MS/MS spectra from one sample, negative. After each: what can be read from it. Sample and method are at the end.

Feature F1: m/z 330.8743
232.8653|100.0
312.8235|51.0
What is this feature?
Likely inorganic or metal-containing ion. A better scan would help confirm this. CE 35.

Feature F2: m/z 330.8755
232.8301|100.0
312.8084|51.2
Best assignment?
Likely inorganic or metal-containing ion. CE 35.

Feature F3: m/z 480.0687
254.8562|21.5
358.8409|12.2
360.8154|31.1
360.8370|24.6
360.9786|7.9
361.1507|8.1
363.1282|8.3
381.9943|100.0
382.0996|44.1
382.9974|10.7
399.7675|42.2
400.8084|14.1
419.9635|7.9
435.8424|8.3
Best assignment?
Likely inorganic or metal-containing ion. CE 35.

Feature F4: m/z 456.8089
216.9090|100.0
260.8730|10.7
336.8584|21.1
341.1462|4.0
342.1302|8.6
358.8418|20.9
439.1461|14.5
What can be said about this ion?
Likely inorganic or metal-containing ion. CE 35.

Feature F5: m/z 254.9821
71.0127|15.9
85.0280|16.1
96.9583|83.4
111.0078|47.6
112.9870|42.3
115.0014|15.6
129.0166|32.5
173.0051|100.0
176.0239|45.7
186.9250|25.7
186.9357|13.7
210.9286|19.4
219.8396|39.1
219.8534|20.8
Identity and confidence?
Best ion formula, uncertain: C6H7O9S-. Much of the strong signal is not assigned to this ion. CE 35.

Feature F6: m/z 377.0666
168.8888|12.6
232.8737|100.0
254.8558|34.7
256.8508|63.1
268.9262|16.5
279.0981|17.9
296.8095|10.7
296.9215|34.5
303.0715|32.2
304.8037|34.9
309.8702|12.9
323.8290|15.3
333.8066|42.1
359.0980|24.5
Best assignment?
Likely inorganic or metal-containing ion. CE 35.

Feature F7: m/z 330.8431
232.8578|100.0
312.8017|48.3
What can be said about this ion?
Likely inorganic or metal-containing ion. CE 35.

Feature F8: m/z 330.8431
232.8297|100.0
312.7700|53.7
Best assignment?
Likely inorganic or metal-containing ion. CE 35.
